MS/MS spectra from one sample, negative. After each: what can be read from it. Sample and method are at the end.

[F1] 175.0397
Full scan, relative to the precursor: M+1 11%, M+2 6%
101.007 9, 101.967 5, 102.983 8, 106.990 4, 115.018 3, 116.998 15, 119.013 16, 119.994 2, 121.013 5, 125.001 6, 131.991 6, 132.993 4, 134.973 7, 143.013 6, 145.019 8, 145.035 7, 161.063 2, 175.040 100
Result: Probably not a sample metabolite as such: calcium adduct ion, CaC4H11N2O3-. This scan alone may not settle the call. (p = 0.80). Observed at 17.1 min. Collision energy 12.

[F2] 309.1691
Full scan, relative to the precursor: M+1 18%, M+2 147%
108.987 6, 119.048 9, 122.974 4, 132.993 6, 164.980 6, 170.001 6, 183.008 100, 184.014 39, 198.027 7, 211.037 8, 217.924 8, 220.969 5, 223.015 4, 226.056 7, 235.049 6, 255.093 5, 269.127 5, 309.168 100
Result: Best ion formula, uncertain: C17H25O5-. Much of the strong signal is not assigned to this ion. Observed at 17.2 min. Collision energy 22.

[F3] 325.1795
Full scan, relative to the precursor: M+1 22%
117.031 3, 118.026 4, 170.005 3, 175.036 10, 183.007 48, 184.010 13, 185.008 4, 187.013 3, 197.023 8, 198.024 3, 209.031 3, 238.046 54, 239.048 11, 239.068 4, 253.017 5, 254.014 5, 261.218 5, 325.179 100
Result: Best ion formula, uncertain: C21H25O3-. This scan alone may not settle the call. Observed at 17.5 min. Collision energy 24.

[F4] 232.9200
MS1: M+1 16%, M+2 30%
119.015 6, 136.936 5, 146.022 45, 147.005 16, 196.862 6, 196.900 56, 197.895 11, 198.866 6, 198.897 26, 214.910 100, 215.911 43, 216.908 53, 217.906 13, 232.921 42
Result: Likely inorganic or metal-containing ion. (p = 0.80). Observed at 17.6 min. Collision energy 16.

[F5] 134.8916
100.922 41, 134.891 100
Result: Likely inorganic or metal-containing ion. This scan alone may not settle the call. (p = 0.78). Observed at 17.7 min. Collision energy 8.

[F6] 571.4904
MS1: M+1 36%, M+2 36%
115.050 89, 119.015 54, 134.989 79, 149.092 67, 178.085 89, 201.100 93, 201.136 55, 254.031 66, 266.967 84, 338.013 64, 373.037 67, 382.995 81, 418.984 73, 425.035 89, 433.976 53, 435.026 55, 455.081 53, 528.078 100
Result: Low-mass fragments fit 149.092 C5H13N2O3-, 115.050 C4H7N2O2-. Observed at 18.7 min. Collision energy 43.

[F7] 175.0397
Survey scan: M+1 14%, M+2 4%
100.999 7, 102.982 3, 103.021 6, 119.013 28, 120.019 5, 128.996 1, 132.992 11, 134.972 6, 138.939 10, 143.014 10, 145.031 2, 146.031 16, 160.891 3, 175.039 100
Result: Probably not a sample metabolite as such: calcium adduct ion, CaC4H11N2O3-. (p = 0.82). Observed at 19.1 min. Collision energy 12.

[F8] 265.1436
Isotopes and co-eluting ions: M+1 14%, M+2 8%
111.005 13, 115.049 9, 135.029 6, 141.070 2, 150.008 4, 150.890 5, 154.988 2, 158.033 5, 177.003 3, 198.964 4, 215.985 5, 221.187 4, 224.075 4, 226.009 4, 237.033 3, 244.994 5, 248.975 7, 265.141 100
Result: Low-mass fragments fit 115.049 C4H7N2O2-. Observed at 19.2 min. Collision energy 19.

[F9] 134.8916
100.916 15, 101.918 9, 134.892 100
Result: Likely inorganic or metal-containing ion. (p = 0.80). Observed at 19.4 min. Collision energy 8.

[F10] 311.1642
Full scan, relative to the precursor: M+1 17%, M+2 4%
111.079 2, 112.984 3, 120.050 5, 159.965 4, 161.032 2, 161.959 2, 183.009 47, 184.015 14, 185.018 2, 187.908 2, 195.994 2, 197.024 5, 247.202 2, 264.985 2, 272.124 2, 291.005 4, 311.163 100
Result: Best ion formula, uncertain: C20H23O3-. This scan alone may not settle the call. Observed at 20.0 min. Collision energy 22.

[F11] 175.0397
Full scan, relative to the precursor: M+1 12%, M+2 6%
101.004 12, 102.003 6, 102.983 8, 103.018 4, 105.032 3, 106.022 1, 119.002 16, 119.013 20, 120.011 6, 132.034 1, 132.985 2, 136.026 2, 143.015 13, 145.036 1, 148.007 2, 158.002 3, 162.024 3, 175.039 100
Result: Probably not a sample metabolite as such: calcium adduct ion, CaC4H11N2O3-. This scan alone may not settle the call. (p = 0.80). Observed at 20.0 min. Collision energy 12.

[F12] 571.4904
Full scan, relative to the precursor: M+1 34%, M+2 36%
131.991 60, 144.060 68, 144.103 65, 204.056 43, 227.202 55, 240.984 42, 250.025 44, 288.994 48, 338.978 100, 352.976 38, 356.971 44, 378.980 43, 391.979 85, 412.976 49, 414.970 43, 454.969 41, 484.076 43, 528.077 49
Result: Best ion formula, uncertain: C34H67O6-. Much of the strong signal is not assigned to this ion. Observed at 20.2 min. Collision energy 43.

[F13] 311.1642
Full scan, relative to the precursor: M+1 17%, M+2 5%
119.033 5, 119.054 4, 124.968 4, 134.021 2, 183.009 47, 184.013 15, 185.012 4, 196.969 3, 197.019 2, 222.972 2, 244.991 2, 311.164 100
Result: Best ion formula, uncertain: C20H23O3-. This scan alone may not settle the call. Observed at 20.5 min. Collision energy 22.

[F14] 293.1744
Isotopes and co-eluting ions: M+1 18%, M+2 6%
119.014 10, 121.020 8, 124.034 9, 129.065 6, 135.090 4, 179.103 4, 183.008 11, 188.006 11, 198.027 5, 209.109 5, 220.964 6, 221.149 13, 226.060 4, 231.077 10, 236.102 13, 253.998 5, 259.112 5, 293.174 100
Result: Best ion formula, uncertain: C17H25O4-. Observed at 20.7 min. Collision energy 21.

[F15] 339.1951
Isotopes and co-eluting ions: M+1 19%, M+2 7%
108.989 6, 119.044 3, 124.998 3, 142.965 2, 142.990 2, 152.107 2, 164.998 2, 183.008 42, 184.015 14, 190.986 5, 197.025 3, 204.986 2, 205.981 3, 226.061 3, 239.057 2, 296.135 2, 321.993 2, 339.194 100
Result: Best ion formula, uncertain: C22H27O3-. This scan alone may not settle the call. (p = 0.69). Observed at 20.8 min. Collision energy 25.

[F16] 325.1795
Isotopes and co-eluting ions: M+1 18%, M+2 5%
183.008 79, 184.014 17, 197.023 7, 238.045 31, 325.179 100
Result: Probably not a sample metabolite as such: iron adduct ion, FeC12H33N2O4-. (p = 0.54). Observed at 20.8 min. Collision energy 24.

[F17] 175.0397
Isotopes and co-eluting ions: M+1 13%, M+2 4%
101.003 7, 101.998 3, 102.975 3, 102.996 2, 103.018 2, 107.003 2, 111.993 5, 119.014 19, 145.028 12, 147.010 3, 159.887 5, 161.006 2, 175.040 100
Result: Probably not a sample metabolite as such: calcium adduct ion, CaC4H11N2O3-. This scan alone may not settle the call. (p = 0.80). Observed at 20.9 min. Collision energy 12.

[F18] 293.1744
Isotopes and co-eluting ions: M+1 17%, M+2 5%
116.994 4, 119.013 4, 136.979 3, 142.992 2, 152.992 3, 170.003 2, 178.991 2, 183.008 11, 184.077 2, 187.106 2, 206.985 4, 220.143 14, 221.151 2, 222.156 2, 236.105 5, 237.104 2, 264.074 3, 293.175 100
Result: Best ion formula, uncertain: C17H25O4-. Observed at 21.0 min. Collision energy 21.

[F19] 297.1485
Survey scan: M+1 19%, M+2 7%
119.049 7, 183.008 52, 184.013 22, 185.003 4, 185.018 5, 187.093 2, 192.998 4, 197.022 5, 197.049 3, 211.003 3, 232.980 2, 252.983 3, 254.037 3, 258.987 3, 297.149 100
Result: Best ion formula, uncertain: C19H21O3-. This scan alone may not settle the call. Observed at 21.1 min. Collision energy 21.

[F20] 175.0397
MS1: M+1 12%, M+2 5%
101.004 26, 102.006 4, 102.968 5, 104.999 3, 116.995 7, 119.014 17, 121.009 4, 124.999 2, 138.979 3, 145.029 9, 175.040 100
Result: Probably not a sample metabolite as such: calcium adduct ion, CaC5H10N3Na-. (p = 0.59). Observed at 21.2 min. Collision energy 12.

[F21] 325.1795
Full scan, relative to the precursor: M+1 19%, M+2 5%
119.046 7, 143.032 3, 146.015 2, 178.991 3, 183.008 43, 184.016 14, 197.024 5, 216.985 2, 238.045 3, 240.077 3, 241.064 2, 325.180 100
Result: Candidate ion formulas, none certain: C21H25O3- (score 0.82, explains 47%). If right, neutral C21H26O3, [M-H]-. Observed at 21.3 min. Collision energy 24.

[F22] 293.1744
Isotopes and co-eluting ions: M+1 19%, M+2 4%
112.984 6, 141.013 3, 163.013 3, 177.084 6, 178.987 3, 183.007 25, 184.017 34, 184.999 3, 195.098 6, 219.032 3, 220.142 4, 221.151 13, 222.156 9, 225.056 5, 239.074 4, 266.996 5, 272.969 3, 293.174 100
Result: Best ion formula, uncertain: C17H25O4-. Observed at 21.4 min. Collision energy 21.

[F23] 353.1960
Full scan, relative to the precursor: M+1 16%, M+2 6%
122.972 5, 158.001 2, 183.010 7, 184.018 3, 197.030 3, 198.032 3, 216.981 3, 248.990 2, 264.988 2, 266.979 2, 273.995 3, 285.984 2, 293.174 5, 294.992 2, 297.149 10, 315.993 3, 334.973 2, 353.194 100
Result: Best ion formula, uncertain: C19H29O6-. Another ion of the same compound would help confirm this. Observed at 21.5 min. Collision energy 26.

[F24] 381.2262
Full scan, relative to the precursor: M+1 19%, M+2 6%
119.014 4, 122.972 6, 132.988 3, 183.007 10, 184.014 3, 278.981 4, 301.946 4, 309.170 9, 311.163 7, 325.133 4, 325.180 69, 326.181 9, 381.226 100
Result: Best ion formula, uncertain: C21H33O6-. Observed at 21.5 min. Collision energy 28.

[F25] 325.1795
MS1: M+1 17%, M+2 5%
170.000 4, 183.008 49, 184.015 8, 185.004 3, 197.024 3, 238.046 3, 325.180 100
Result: Probably not a sample metabolite as such: iron adduct ion, FeC12H33N2O4-. (p = 0.54). Observed at 21.7 min. Collision energy 24.

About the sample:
Source: Homo sapiens
Acquired on: Agilent 6550 QTOF
Material: follicular fluid
Clinical group: unexplained infertility
Method: HILIC negative mode
Sample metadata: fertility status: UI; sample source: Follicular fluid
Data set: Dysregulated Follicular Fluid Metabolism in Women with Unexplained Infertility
